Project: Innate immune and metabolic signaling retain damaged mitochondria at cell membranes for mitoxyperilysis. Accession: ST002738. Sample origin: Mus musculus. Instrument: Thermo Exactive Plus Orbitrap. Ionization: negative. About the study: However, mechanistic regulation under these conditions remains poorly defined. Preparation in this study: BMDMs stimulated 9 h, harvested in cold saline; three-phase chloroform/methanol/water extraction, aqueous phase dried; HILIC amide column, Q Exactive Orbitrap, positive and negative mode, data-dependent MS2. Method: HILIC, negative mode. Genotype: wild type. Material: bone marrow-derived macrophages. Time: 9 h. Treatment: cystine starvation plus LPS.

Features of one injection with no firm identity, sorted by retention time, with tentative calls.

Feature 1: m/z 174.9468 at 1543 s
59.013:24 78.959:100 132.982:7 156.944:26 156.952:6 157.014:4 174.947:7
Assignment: Reads as inorganic or metal-containing ion.

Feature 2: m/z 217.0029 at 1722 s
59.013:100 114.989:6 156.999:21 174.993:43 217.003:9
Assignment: Losses from the precursor: C2H2O to 174.993. Fragments with one fitting formula: 59.013 C2H3O2-. Candidate ion formulas, none certain: C4H11O6P2- 0.31.

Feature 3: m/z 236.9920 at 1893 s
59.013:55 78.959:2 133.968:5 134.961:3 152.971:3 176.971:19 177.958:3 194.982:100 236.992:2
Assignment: Reads as inorganic or metal-containing ion.

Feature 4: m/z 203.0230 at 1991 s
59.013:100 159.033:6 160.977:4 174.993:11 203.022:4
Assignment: Losses from the precursor: C2H4 to 174.993. Fragments with one fitting formula: 59.013 C2H3O2-. Candidate ion formulas, none certain: C6H8N2O4P- 0.30; C4H11O7S- 0.15.

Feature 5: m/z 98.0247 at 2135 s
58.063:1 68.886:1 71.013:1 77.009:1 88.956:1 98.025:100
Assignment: C4H4NO2-; most likely C4H5NO2 as [M-H]-. No structure assigned.

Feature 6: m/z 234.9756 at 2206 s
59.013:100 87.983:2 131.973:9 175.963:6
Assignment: Fragments with one fitting formula: 59.013 C2H3O2-. Candidate ion formulas, none certain: C6H4ClN2O6- 0.26.

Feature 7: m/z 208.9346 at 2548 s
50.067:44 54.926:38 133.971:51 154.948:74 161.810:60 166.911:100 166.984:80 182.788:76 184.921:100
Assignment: Reads as inorganic or metal-containing ion.
